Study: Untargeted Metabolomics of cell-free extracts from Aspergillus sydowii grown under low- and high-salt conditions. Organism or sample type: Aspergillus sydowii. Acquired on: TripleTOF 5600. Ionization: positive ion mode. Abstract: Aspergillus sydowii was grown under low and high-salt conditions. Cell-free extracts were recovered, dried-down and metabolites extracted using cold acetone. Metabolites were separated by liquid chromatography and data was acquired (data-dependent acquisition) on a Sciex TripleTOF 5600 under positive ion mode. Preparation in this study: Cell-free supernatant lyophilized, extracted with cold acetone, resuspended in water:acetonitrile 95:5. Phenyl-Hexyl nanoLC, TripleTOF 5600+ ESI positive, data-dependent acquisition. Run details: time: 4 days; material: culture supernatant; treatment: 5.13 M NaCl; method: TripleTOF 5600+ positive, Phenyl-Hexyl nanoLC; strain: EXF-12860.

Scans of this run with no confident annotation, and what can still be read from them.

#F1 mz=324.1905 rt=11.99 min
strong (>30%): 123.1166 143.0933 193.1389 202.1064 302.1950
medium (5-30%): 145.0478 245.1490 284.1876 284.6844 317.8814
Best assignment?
Fragments with one fitting formula: 123.1166 C9H15+. No formula scored well. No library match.

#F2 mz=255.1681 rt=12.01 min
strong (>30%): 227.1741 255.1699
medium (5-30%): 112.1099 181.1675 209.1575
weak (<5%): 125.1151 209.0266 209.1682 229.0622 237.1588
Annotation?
Neutral losses: CO to 227.1741. Candidate ion formulas, none certain: C13H23N2O3+ 0.77. Top candidate: [M+H]+ of C13H22N2O3. Assuming C13H23N2O3+: fragments: 237.1588 C13H21N2O2+, 227.1741 C12H23N2O2+. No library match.

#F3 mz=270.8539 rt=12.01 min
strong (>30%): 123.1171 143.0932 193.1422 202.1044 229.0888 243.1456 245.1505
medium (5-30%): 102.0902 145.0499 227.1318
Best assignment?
No formula scored well. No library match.

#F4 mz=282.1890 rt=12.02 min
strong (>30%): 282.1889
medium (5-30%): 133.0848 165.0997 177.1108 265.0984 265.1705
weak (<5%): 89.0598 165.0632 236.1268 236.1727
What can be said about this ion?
Best ion formula, uncertain: C12H28NO6+. Confidence 0.78.
Peaks: 89.0598: C4H9O2+ (loss of C8H19NO4); 133.0848: C6H13O3+ (loss of C6H15NO3); 177.1108: C8H17O4+ (loss of C4H11NO2); 282.1889: C12H28NO6+ (precursor)

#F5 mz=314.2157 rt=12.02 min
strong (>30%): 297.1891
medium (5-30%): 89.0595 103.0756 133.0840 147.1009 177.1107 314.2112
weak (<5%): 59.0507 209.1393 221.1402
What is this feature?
[M+NH4]+ of C13H28O7; best candidate, uncertain: hexaethylene glycol monomethyl ether, COCCOCCOCCOCCOCCOCCO. Confidence 0.62.
Chance of each structure for C13H28O7 [M+NH4]+: hexaethylene glycol monomethyl ether, COCCOCCOCCOCCOCCOCCO, p=0.62; something else, p=0.38
Peaks: 89.0595: C4H9O2+; 103.0756: C5H11O2+; 147.1009: C7H15O3+ (loss of C6H17NO4); 297.1891: C13H29O7+ (loss of NH3)

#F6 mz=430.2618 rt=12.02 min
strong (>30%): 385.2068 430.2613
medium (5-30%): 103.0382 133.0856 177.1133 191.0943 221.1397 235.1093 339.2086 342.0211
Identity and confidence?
Neutral losses: C2H7N to 385.2068. Fragments with one fitting formula: 103.0382 C4H7O3+. No formula scored well. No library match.

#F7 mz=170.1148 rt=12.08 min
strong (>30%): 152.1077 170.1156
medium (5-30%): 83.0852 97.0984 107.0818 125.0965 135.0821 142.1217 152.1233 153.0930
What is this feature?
Neutral losses: CO to 142.1217. No formula scored well. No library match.

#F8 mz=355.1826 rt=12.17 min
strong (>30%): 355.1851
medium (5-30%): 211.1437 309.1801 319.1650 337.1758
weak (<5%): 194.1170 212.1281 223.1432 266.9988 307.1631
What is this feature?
Tentatively CC(C)CC1C(=O)N2CCCC2C2(O)OC(C(=O)O)(C(C)C)C(=O)N12 or a related isomer (C17H26N2O6, [M+H]+). Confidence 0.50.
Chance of each structure for C17H26N2O6 [M+H]+: CC(C)CC1C(=O)N2CCCC2C2(O)OC(C(=O)O)(C(C)C)C(=O)N12, p=0.18; something else, p=0.82
Peaks: 194.1170: C11H16NO2+ (loss of C6H11NO4); 211.1437: C11H19N2O2+ (loss of C6H8O4); 212.1281: C11H18NO3+ (loss of C6H9NO3); 223.1432: C12H19N2O2+ (loss of C5H8O4); 307.1631: C16H23N2O4+ (loss of CH4O2); 309.1801: C16H25N2O4+ (loss of CH2O2); 319.1650: C17H23N2O4+ (loss of 2 H2O); 337.1758: C17H25N2O5+ (loss of H2O); 355.1851: C17H27N2O6+ (precursor)

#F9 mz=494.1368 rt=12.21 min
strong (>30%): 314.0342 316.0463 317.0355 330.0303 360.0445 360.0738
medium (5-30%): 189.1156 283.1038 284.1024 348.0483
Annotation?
Candidate ion formulas, none certain: C21H24N3O11+ 0.22. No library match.

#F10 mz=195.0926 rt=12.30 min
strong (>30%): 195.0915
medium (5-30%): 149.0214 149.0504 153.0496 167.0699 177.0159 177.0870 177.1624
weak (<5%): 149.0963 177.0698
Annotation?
No formula scored well. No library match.

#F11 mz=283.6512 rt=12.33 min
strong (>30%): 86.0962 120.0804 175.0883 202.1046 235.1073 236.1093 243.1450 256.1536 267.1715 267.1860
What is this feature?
No formula scored well. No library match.

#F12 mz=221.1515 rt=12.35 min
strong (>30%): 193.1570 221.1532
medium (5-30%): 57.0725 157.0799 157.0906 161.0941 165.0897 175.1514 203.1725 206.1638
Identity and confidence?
C14H21O2+; most likely C14H20O2 as [M+H]+. No structure assigned.

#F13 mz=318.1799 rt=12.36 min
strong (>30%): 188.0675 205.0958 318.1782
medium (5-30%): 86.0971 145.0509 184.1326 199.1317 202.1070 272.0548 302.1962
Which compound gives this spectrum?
Tentatively H-ile-trp-oh, CCC(C)C(N)C(=O)NC(Cc1c[nH]c2ccccc12)C(=O)O or a related isomer (C17H23N3O3, [M+H]+). Confidence 0.58.
Chance of each structure for C17H23N3O3 [M+H]+: H-ile-trp-oh, CCC(C)C(N)C(=O)NC(Cc1c[nH]c2ccccc12)C(=O)O, p=0.22; Leu-Trp, CC(C)CC(N)C(=O)NC(Cc1c[nH]c2ccccc12)C(=O)O, p=0.06; something else, p=0.72
Peaks: 86.0971: C5H12N+; 184.1326: C10H18NO2+ (loss of C7H6N2O); 199.1317: C11H19O3+ (loss of C6H5N3); 205.0958: C11H13N2O2+ (loss of C6H11NO); 318.1782: C17H24N3O3+ (precursor)

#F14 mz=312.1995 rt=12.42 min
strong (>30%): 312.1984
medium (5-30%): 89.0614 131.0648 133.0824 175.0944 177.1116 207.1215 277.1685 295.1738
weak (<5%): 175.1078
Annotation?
Neutral losses: NH3 to 295.1738. No formula scored well. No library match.

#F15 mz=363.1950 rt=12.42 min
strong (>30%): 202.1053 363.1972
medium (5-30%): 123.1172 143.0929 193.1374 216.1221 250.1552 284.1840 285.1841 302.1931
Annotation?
Best ion formula, uncertain: C15H32NaO8+. Another ion of the same compound would help confirm this.

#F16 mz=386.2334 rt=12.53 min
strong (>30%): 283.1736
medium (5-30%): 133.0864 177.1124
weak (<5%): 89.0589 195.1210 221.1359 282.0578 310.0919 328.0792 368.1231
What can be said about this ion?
Fragments with one fitting formula: 133.0864 C6H13O3+. Candidate ion formulas, none certain: C20H36NO4S+ 0.67; C16H36NO9+ 0.09. Top candidate: [M+H]+ of C20H35NO4S. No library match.

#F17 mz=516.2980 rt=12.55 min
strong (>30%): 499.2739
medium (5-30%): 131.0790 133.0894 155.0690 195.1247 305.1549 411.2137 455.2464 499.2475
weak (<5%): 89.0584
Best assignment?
[M+NH4]+ of C22H42O12; best candidate, uncertain: OCCOCCOCCOCCOC1COC2C(OCCOCCOCCOCCO)COC12. Confidence 0.56.
Chance of each structure for C22H42O12 [M+NH4]+: OCCOCCOCCOCCOC1COC2C(OCCOCCOCCOCCO)COC12, p=0.56; O=C(CCCCC(=O)OCCOCCOCCOCCO)OCCOCCOCCOCCO, p=0.07; something else, p=0.37
Peaks: 155.0690: C8H11O3+; 195.1247: C11H17NO2+•; 455.2464: C20H39O11+ (loss of C2H7NO); 499.2739: C22H43O12+ (loss of NH3)

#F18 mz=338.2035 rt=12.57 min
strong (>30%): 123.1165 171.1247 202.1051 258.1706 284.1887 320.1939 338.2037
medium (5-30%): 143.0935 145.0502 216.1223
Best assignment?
Neutral losses: H2O to 320.1939. Fragments with one fitting formula: 123.1165 C9H15+. No formula scored well. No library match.

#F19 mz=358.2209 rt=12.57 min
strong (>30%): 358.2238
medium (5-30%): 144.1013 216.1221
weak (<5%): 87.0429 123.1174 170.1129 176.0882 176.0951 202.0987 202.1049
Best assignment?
Fragments with one fitting formula: 123.1174 C9H15+. Candidate ion formulas, none certain: C18H32NO6+ 0.29. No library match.

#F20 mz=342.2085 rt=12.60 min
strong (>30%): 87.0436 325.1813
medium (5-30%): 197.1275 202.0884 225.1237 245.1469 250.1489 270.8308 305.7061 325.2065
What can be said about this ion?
Fragments with one fitting formula: 87.0436 C4H7O2+. Candidate ion formulas, none certain: C18H32NO3S+ 0.15. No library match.

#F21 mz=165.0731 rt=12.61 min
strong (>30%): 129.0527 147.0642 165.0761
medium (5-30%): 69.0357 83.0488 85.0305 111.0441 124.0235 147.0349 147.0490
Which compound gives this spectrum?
Neutral losses: H2O to 147.0642, 2 H2O to 129.0527. No formula scored well. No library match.

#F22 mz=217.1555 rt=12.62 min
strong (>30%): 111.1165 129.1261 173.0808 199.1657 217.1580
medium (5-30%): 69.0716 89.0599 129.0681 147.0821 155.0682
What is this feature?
Best ion formula, uncertain: C15H21O+. The call may need more than this one scan.

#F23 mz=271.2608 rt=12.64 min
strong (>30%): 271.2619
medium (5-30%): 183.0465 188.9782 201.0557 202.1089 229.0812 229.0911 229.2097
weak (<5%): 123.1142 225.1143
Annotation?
Best ion formula, uncertain: C17H35O2+.

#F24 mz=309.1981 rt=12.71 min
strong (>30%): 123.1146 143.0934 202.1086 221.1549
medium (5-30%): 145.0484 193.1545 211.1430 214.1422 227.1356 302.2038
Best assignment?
No formula scored well. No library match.

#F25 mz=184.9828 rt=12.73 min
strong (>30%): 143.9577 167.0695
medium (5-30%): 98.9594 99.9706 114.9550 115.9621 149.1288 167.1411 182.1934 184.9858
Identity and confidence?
Likely inorganic or metal-containing ion. Confidence 0.80.

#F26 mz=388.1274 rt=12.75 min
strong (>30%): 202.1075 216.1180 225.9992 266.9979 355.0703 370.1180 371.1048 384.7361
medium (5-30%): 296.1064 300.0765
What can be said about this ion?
Neutral losses: NH3 to 371.1048, H2O to 370.1180. No formula scored well. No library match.

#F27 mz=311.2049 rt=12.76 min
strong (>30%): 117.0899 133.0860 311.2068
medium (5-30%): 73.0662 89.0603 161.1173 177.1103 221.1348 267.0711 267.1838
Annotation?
Best ion formula, uncertain: C14H31O7+. Another ion of the same compound would help confirm this. Confidence 0.89.
Peaks: 89.0603: C4H9O2+; 117.0899: C6H13O2+ (loss of C8H18O5); 133.0860: C6H13O3+ (loss of C8H18O4); 161.1173: C8H17O3+ (loss of C6H14O4); 311.2068: C14H31O7+ (precursor)

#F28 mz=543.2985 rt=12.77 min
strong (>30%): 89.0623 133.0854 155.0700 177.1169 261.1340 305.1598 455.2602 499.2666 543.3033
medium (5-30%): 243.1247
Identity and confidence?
Best ion formula, uncertain: C24H47O13+. A better scan would help confirm this.

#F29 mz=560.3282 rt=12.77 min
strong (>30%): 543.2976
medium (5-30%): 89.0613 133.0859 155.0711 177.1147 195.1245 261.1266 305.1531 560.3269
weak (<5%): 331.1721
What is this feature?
Best ion formula, uncertain: C24H50NO13+. Confidence 0.54.
Peaks: 133.0859: C6H13O3+; 177.1147: C11H15NO+•; 261.1266: C19H17O+; 305.1531: C21H21O2+; 543.2976: C24H47O13+ (loss of NH3); 560.3269: C24H50NO13+ (precursor)

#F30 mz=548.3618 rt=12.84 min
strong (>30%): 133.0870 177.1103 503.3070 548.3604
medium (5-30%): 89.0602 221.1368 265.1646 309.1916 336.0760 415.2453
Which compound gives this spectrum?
Neutral losses: C2H7N to 503.3070. Fragments with one fitting formula: 89.0602 C4H9O2+. Often a marker: 89.0602 (polyethylene glycol unit); isomers are possible. No formula scored well. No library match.
